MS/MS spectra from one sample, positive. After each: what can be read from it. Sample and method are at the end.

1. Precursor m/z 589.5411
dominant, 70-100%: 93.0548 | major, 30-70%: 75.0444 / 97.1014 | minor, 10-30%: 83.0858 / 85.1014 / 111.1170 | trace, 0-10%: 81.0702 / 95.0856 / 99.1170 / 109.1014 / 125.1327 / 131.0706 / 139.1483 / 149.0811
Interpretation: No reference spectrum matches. Ranked ion formulas (unconfirmed): C35H73O6+, score 0.74. The first would be C35H72O6 as [M+H]+. If C35H73O6+: fragments: 149.0811 C6H13O4+, 131.0706 C6H11O3+, 125.1327 C9H17+, 111.1170 C8H15+, 109.1014 C8H13+, 97.1014 C7H13+, 95.0856 C7H11+, 93.0548 C3H9O3+, 85.1014 C6H13+, 83.0858 C6H11+, 81.0702 C6H9+, 75.0444 C3H7O2+. It comes off at 593 s.

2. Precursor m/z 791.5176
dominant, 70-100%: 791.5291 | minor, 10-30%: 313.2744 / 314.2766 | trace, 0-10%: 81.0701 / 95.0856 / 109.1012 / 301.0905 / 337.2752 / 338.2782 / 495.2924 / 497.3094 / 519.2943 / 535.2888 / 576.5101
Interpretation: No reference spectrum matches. No formula scored well. Fragments with one fitting formula: 109.1012 C8H13+, 95.0856 C7H11+, 81.0701 C6H9+. It comes off at 589 s.

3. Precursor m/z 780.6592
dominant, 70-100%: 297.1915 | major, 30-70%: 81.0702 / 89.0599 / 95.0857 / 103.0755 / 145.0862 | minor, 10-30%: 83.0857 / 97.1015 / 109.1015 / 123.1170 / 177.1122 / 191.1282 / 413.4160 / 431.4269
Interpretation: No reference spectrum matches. No formula scored well. Fragments with one fitting formula: 145.0862 C7H13O3+, 123.1170 C9H15+, 109.1015 C8H13+, 103.0755 C5H11O2+, 97.1015 C7H13+, 95.0857 C7H11+, 89.0599 C4H9O2+, 83.0857 C6H11+, 81.0702 C6H9+. Often a marker: 89.0599 (polyethylene glycol unit); isomers are possible. It comes off at 583 s.

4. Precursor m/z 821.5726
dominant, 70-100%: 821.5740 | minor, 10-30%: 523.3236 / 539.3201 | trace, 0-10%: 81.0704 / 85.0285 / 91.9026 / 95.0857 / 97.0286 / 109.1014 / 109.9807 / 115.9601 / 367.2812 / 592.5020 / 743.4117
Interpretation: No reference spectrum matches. No formula scored well. Fragments with one fitting formula: 109.1014 C8H13+, 97.0286 C5H5O2+, 95.0857 C7H11+, 85.0285 C4H5O2+, 81.0704 C6H9+. It comes off at 591 s.

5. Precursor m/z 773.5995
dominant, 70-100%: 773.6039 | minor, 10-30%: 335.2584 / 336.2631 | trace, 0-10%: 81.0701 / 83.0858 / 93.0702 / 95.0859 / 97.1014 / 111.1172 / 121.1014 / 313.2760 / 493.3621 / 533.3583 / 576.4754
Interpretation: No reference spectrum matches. No formula scored well. Fragments with one fitting formula: 121.1014 C9H13+, 111.1172 C8H15+, 97.1014 C7H13+, 95.0859 C7H11+, 93.0702 C7H9+, 83.0858 C6H11+, 81.0701 C6H9+. It comes off at 587 s.

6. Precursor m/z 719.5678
dominant, 70-100%: 97.1013 [C7H13+] | major, 30-70%: 83.0857 [C6H11+] / 85.1014 [C6H13+] / 97.0286 [C5H5O2+] / 111.1170 [C8H15+] / 125.1327 [C9H17+] | minor, 10-30%: 115.0392 [C5H7O3+] / 139.1483 [C10H19+] / 409.4408 [C28H57O+] | trace, 0-10%: 85.0287 [C4H5O2+] / 87.0443 [C4H7O2+] / 95.0857 [C7H11+] / 153.1638 [C11H21+] / 211.0603 [C10H11O5+]
Interpretation: Best ion formula, uncertain: C40H79O10+. Confidence 0.62. It comes off at 586 s.

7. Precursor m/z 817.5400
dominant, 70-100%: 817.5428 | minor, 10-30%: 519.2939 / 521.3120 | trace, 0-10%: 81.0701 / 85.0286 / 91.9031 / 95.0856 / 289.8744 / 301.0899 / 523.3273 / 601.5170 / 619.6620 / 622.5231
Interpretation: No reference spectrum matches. No formula scored well. Fragments with one fitting formula: 95.0856 C7H11+, 85.0286 C4H5O2+, 81.0701 C6H9+. It comes off at 587 s.

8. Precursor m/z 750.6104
dominant, 70-100%: 103.0755 [C5H11O2+] / 297.1915 [C13H29O7+] | major, 30-70%: 89.0599 / 391.3949 [C27H51O+] | minor, 10-30%: 81.0703 [C6H9+] / 95.0857 [C7H11+] / 101.0598 [C5H9O2+] / 127.0755 [C7H11O2+] / 145.0860 [C7H13O3+] / 159.1021 [C8H15O3+] / 177.1123 / 191.1279 [C9H19O4+] / 419.3894 / 493.4274
Interpretation: Ion C41H84NO10+, likely [M+NH4]+ of C41H80O10; structure open. Confidence 0.81. It comes off at 594 s.

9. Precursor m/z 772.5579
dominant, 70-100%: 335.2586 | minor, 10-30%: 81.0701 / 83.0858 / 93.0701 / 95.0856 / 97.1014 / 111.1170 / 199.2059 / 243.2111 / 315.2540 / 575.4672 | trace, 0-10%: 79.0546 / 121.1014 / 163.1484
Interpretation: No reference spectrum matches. No formula scored well. Fragments with one fitting formula: 163.1484 C12H19+, 121.1014 C9H13+, 111.1170 C8H15+, 97.1014 C7H13+, 95.0856 C7H11+, 93.0701 C7H9+, 83.0858 C6H11+, 81.0701 C6H9+, 79.0546 C6H7+. It comes off at 589 s.

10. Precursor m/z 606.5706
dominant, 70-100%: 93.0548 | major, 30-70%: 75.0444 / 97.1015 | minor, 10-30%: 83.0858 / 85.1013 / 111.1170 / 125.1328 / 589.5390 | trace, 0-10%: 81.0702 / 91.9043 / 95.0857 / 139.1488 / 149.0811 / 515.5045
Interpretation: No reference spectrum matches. No formula scored well. Fragments with one fitting formula: 139.1488 C10H19+, 125.1328 C9H17+, 111.1170 C8H15+, 97.1015 C7H13+, 95.0857 C7H11+, 93.0548 C3H9O3+, 85.1013 C6H13+, 83.0858 C6H11+, 81.0702 C6H9+, 75.0444 C3H7O2+. It comes off at 594 s.

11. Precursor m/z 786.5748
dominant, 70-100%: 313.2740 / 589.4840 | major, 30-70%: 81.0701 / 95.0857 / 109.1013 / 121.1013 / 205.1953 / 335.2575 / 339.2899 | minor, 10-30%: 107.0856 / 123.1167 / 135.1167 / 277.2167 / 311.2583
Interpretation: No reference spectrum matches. No formula scored well. Fragments with one fitting formula: 135.1167 C10H15+, 123.1167 C9H15+, 121.1013 C9H13+, 109.1013 C8H13+, 107.0856 C8H11+, 95.0857 C7H11+, 81.0701 C6H9+. It comes off at 586 s.

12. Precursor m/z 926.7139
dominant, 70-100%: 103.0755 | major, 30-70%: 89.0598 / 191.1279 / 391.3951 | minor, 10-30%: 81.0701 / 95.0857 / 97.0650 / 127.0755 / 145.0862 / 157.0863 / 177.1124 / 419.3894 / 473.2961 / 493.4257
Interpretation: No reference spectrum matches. No formula scored well. Fragments with one fitting formula: 157.0863 C8H13O3+, 145.0862 C7H13O3+, 127.0755 C7H11O2+, 103.0755 C5H11O2+, 97.0650 C6H9O+, 95.0857 C7H11+, 89.0598 C4H9O2+, 81.0701 C6H9+. Often a marker: 89.0598 (polyethylene glycol unit); isomers are possible. It comes off at 591 s.

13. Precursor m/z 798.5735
dominant, 70-100%: 313.2743 [C19H37O3+] | major, 30-70%: 257.1904 [C18H25O+] | minor, 10-30%: 81.0703 [C6H9+] / 95.0857 [C7H11+] / 131.0863 [C10H11+] / 145.1016 [C11H13+] / 159.1171 [C12H15+] / 173.1329 [C13H17+] / 239.1800 [C18H23+] / 331.2263 [C21H31O3+] / 587.4696 [C37H63O5+] | trace, 0-10%: 109.1018 [C8H13+] / 117.0705 [C9H9+] / 171.1182
Interpretation: Best ion formula, uncertain: C44H80NO11+. Confidence 0.58. It comes off at 592 s.
Candidates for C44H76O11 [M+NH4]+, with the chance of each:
- 0.14 neomaclafungin A, CCC1C=CC=CCCC(O)C(C)C(O)CC(OC)CC(O)C(C)C(O)C(C)C=CC(=O)OC2CC3(CCC(C)C(CC(C)O)O3)OC(CC1)C2CCCO
- 0.86 none of these

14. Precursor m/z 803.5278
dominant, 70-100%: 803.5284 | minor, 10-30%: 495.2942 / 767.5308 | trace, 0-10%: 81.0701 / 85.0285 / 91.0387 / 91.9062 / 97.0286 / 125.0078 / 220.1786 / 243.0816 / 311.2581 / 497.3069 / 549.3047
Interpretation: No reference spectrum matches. No formula scored well. Fragments with one fitting formula: 97.0286 C5H5O2+, 91.0387 C3H7O3+, 85.0285 C4H5O2+, 81.0701 C6H9+. It comes off at 585 s.

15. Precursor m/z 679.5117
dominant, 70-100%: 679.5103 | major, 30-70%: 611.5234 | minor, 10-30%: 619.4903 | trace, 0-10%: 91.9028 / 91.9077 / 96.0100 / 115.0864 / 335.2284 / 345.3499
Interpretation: Best ion formula, uncertain: C36H73NO8P+. The selected precursor is its M+1 isotope peak. It comes off at 592 s.

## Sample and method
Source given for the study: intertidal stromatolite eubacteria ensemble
Mass spectrometer: Q Exactive
Preparation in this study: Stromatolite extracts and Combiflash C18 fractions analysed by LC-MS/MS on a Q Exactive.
Setting: intertidal pool
Study: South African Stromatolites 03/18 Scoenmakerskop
